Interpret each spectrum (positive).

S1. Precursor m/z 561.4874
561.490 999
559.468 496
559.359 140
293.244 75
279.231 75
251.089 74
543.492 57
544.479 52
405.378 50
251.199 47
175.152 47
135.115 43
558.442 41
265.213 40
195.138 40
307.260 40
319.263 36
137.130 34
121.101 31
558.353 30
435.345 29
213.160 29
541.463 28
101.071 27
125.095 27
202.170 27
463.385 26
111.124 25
Ion formula probably C36H65O4+. This scan alone may not settle the call. Retention 701 s.

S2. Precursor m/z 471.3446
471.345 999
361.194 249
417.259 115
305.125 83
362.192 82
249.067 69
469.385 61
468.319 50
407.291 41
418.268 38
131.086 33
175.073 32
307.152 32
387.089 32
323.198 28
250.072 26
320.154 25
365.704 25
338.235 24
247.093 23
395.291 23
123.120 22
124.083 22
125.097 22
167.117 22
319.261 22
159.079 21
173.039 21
By mass alone: 131.086 C10H11+, 125.097 C8H13O+. Formula: undetermined. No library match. Retention 698 s.

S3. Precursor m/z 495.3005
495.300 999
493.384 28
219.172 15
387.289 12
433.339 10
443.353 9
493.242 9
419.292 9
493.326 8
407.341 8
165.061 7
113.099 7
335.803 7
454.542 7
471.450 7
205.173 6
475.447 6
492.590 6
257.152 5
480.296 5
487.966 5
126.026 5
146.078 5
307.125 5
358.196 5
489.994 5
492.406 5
The ion is C29H45NaO3P+. Another ion of the same compound would help confirm this. Retention 699 s.

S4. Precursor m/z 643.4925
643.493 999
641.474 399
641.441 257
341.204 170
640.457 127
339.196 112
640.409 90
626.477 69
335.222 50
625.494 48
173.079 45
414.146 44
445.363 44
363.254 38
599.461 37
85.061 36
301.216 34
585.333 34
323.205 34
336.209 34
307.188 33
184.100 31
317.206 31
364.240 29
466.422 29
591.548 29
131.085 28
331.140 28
Ion formula probably C38H68NaO6+. This scan alone may not settle the call. Retention 698 s.

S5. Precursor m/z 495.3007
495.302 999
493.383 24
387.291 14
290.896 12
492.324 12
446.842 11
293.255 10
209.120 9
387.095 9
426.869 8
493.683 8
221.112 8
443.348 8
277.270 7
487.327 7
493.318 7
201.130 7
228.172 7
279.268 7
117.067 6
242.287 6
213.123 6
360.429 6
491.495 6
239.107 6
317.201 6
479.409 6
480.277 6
Ion formula probably C29H45NaO3P+. Another ion of the same compound would help confirm this. Retention 698 s.

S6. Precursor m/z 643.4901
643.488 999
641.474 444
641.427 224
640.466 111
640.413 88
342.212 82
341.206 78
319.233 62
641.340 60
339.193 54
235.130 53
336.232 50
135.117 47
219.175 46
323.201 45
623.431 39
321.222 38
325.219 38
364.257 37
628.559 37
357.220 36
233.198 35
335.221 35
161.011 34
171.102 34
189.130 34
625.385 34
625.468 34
Ion formula probably C38H68NaO6+. This scan alone may not settle the call. Retention 699 s.

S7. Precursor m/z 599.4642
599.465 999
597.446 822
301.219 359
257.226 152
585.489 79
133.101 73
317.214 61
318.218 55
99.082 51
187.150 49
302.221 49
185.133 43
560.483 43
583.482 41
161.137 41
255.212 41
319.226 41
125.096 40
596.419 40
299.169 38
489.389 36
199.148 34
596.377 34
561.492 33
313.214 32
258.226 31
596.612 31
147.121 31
Ion formula probably C36H64NaO5+. Another ion of the same compound would help confirm this. Retention 700 s.

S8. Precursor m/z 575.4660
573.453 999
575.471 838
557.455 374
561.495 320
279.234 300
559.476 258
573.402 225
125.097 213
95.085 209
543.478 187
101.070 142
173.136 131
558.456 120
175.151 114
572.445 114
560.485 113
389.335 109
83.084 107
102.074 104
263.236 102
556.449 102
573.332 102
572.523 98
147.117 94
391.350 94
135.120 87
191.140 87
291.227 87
Ion formula probably C36H63O5+. Retention 700 s.

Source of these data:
Species: Mus musculus
MS platform: maXis
Preparation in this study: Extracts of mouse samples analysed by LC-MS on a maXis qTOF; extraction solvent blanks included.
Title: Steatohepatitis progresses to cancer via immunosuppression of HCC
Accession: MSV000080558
